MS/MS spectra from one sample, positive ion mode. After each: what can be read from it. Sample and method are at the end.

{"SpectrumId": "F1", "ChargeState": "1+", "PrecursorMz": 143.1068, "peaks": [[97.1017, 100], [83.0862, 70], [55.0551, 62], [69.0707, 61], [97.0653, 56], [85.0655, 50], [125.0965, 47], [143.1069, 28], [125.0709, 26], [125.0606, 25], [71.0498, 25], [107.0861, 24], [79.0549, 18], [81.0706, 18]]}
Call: C8H15O2+; most likely C8H14O2 as [M+H]+. No structure assigned. Retention time: 15.9 min.

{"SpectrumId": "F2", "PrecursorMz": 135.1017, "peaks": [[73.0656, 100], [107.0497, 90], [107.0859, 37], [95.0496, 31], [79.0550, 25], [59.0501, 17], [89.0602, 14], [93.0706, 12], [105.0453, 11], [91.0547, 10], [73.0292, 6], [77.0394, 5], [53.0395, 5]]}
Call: [M+H]+ of C6H14O3, probably 2-(2-Ethoxyethoxy)ethanol, CCOCCOCCO. Retention time: 16.1 min.

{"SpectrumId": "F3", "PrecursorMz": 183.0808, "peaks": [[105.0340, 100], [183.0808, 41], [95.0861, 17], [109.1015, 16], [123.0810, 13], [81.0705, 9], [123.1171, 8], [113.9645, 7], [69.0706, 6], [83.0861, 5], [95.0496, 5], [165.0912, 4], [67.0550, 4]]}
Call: [M+H]+ of C13H10O, probably Benzophenone, O=C(c1ccccc1)c1ccccc1. Retention time: 15.9 min.
Chance of each structure for C13H10O [M+H]+: Benzophenone, O=C(c1ccccc1)c1ccccc1 (0.72); other (0.28)

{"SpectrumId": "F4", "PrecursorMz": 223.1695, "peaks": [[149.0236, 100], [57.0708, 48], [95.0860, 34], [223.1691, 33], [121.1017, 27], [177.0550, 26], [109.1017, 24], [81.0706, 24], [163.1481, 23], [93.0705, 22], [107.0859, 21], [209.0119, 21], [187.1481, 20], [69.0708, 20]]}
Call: C14H23O2+; most likely C14H22O2 as [M+H]+. No structure assigned. Retention time: 16.1 min.
Chance of each structure for C14H22O2 [M+H]+: 2,5-Di-tert-butylhydroquinone, CC(C)(C)c1cc(O)c(C(C)(C)C)cc1O (0.11); Rishitin, C=C(C)C1CCC2=C(C1)C(C)C(O)C(O)C2 (0.07); other (0.82)

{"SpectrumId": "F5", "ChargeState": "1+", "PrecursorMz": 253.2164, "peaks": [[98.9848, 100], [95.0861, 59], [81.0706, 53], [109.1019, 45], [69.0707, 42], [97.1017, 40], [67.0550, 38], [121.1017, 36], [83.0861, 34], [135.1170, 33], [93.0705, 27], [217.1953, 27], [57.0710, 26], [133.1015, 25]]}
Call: Ion formula C16H29O2+; adduct and structure open. Retention time: 16.1 min.

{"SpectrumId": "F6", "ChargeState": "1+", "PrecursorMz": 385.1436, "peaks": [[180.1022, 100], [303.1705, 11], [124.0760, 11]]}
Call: Tentative formulas, best first: C17H25N2O6S+ 0.32. Retention time: 16.0 min.

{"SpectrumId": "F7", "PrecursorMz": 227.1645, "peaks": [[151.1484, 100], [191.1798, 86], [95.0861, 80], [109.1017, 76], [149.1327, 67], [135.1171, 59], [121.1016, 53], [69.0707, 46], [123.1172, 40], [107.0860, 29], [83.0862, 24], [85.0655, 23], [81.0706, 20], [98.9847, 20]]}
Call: C13H23O3+; most likely C13H22O3 as [M+H]+. No structure assigned. Retention time: 16.0 min.

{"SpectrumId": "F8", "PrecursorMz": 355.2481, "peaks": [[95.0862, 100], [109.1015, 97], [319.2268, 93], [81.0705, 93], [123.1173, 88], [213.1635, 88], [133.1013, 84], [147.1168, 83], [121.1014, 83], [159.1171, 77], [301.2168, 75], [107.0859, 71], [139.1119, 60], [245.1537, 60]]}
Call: Neutral losses: 2 H2O to 319.2268, 3 H2O to 301.2168. By mass alone: 147.1168 C11H15+, 133.1013 C10H13+, 123.1173 C9H15+, 121.1014 C9H13+, 109.1015 C8H13+, 107.0859 C8H11+, 95.0862 C7H11+, 81.0705 C6H9+. Retention time: 16.0 min.

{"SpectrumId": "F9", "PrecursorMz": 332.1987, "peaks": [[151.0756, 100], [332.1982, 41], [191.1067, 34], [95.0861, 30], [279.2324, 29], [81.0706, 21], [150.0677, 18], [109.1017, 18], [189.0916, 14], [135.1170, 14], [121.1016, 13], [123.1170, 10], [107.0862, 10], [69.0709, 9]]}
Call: Tentative formulas, best first: C16H31NO4P+ 0.13. By mass alone: 135.1170 C10H15+, 123.1170 C9H15+, 121.1016 C9H13+, 109.1017 C8H13+, 107.0862 C8H11+, 95.0861 C7H11+, 81.0706 C6H9+, 69.0709 C5H9+. Retention time: 15.8 min.

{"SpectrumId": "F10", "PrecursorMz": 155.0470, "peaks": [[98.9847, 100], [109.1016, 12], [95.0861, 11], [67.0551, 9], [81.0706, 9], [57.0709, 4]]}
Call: Best ion formula, uncertain: C9H8NaO+. Another ion of the same compound would help confirm this. Retention time: 16.0 min.

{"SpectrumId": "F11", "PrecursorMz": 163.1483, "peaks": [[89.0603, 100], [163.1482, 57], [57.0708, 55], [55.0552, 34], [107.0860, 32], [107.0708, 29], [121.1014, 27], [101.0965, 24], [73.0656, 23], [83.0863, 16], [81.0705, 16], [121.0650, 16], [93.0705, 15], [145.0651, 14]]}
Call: Ion formula C12H19+; adduct and structure open. Possibly formed in the source. Retention time: 15.8 min.

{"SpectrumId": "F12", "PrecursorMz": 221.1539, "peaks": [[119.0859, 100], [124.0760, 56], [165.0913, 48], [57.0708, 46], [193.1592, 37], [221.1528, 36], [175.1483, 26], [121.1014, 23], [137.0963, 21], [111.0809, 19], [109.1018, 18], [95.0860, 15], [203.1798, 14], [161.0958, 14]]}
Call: Ion formula C14H21O2+; adduct and structure open. A better scan would help confirm this. Retention time: 16.0 min.

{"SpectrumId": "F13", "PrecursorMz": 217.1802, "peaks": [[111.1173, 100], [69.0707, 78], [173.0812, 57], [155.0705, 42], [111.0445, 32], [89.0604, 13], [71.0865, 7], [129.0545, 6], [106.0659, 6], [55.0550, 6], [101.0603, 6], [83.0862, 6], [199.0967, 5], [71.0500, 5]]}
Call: C12H25O3+; most likely C12H24O3 as [M+H]+. No structure assigned. Retention time: 16.0 min.
Chance of each structure for C12H24O3 [M+H]+: CC(C)C(=O)OCC(C)(C)C(O)C(C)C (0.25); (1-hydroxy-2,2,4-trimethylpentan-3-yl) 2-methylpropanoate, CC(C)C(=O)OC(C(C)C)C(C)(C)CO (0.05); 3-hydroxy-2,4,4-trimethylpentyl 2-methylpropanoate, CC(C)C(=O)OCC(C)C(O)C(C)(C)C (0.03); other (0.67)

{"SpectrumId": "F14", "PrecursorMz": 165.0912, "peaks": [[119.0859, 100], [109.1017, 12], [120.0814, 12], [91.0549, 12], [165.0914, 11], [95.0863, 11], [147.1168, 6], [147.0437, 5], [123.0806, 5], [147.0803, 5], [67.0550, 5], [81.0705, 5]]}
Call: Tentative formulas, best first: C10H13O2+ 0.95. Neutral losses: CH2O2 to 119.0859. By mass alone: 119.0859 C9H11+, 109.1017 C8H13+, 95.0863 C7H11+, 91.0549 C7H7+. Retention time: 16.0 min.

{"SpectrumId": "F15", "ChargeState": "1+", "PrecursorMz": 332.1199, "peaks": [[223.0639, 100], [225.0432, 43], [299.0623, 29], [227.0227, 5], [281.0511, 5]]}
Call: Reads as siloxane background ion. Retention time: 16.0 min.

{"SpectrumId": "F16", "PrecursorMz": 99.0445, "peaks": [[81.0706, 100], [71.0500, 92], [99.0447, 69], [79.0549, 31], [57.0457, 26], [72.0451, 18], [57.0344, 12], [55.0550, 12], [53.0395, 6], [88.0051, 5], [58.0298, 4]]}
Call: C5H7O2+; most likely C5H6O2 as [M+H]+. No structure assigned. Retention time: 16.0 min.

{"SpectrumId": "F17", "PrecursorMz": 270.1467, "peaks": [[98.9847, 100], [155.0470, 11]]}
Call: Tentative formulas, best first: C10H25NO5P+ 0.08. Retention time: 16.0 min.

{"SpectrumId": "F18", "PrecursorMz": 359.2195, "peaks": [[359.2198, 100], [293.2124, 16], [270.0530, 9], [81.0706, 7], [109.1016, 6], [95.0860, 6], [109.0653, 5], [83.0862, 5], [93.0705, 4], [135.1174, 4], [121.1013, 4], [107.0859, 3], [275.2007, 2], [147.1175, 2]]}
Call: C20H32NaO4+; most likely C20H32O4 as [M+Na]+. No structure assigned. Retention time: 15.9 min.

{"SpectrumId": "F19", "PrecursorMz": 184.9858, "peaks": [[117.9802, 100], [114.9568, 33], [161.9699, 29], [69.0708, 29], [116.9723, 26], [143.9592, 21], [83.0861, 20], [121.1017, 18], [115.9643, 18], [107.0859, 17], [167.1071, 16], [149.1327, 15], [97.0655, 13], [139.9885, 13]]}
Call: No annotation. Retention time: 16.0 min.

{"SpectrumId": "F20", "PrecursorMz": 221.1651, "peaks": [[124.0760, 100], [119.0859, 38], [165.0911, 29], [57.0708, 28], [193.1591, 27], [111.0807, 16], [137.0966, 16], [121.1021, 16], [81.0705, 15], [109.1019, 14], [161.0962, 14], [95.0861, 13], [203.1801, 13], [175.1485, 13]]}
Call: Tentative formulas, best first: C13H21N2O+ 0.52. The first would be C13H20N2O as [M+H]+. By mass alone: 121.1021 C9H13+, 119.0859 C9H11+, 109.1019 C8H13+, 95.0861 C7H11+, 81.0705 C6H9+, 57.0708 C4H9+. Retention time: 16.1 min.

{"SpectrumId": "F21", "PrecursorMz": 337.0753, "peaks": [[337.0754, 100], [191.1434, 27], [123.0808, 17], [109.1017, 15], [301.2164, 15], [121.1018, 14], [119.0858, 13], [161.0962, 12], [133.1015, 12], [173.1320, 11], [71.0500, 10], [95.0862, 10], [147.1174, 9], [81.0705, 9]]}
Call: Tentative formulas, best first: C18H19Cl2O2+ 0.42. By mass alone: 147.1174 C11H15+, 133.1015 C10H13+, 121.1018 C9H13+, 119.0858 C9H11+, 109.1017 C8H13+, 95.0862 C7H11+, 81.0705 C6H9+, 71.0500 C4H7O+. Retention time: 16.0 min.

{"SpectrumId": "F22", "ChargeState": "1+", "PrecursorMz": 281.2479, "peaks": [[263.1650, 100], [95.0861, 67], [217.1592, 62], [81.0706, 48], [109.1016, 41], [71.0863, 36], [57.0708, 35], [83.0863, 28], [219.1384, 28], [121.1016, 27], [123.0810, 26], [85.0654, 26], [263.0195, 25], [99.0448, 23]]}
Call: Ion formula C18H33O2+; adduct and structure open. Retention time: 15.8 min.

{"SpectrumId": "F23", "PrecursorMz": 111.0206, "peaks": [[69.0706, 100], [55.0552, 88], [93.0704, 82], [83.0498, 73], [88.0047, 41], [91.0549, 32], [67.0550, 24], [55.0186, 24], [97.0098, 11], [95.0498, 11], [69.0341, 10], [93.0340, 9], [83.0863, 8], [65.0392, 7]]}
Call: By mass alone: 55.0186 C3H3O+. Retention time: 15.8 min.

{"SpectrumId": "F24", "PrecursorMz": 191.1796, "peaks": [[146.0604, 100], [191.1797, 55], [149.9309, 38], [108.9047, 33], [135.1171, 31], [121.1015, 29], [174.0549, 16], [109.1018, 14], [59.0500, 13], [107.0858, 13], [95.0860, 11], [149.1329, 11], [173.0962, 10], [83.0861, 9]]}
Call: Best ion formula, uncertain: C14H23+. Much of the strong signal is not assigned to this ion. Retention time: 15.9 min.

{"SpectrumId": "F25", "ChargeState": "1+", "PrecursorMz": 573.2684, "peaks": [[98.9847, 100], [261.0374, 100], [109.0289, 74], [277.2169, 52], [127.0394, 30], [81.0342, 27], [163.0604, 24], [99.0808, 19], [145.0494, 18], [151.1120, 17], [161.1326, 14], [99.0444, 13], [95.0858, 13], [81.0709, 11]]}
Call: Tentative formulas, best first: C24H46O13P+ 0.15. By mass alone: 161.1326 C12H17+, 95.0858 C7H11+, 81.0709 C6H9+, 81.0342 C5H5O+. Retention time: 15.8 min.

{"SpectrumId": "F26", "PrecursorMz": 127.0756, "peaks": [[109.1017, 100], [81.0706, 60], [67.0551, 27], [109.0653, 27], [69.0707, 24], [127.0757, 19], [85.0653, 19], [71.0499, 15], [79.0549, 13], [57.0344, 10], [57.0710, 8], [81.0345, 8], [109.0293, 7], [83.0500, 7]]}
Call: C7H11O2+; most likely C7H10O2 as [M+H]+. No structure assigned. Retention time: 15.8 min.

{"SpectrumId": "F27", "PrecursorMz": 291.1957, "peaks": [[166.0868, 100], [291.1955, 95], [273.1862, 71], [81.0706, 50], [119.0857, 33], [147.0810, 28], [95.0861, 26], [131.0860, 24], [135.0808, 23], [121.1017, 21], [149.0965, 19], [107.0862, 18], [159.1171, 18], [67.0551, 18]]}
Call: Ion formula C18H27O3+; adduct and structure open. Retention time: 15.8 min.

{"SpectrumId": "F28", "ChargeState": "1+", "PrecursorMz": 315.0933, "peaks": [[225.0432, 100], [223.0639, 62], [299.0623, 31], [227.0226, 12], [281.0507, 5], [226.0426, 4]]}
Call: Reads as siloxane background ion. Retention time: 16.0 min.

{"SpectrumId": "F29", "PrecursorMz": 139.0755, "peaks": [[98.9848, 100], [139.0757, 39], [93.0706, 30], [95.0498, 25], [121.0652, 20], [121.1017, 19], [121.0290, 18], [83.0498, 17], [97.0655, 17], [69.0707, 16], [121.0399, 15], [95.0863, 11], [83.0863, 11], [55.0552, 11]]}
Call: C8H11O2+; most likely C8H10O2 as [M+H]+. No structure assigned. Retention time: 16.1 min.
Chance of each structure for C8H10O2 [M+H]+: 4-Hydroxyphenylethanol, OCCc1ccc(O)cc1 (0.11); 4-[(1S)-1-hydroxyethyl]phenol, CC(O)c1ccc(O)cc1 (0.08); OCC(O)c1ccccc1 (0.04); Anisyl alcohol, COc1ccc(CO)cc1 (0.04); other (0.73)

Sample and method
Organism: Mus musculus
MS platform: Q-Exactive
Preparation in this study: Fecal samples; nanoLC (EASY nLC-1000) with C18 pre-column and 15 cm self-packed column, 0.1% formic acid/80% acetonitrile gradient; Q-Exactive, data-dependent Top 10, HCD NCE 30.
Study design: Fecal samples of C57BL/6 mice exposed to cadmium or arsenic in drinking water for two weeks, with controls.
Medium: drinking water
Strain: C57BL/6
Method: nanoLC Q-Exactive positive DDA
Time: 2 weeks exposure
Material: feces
Title: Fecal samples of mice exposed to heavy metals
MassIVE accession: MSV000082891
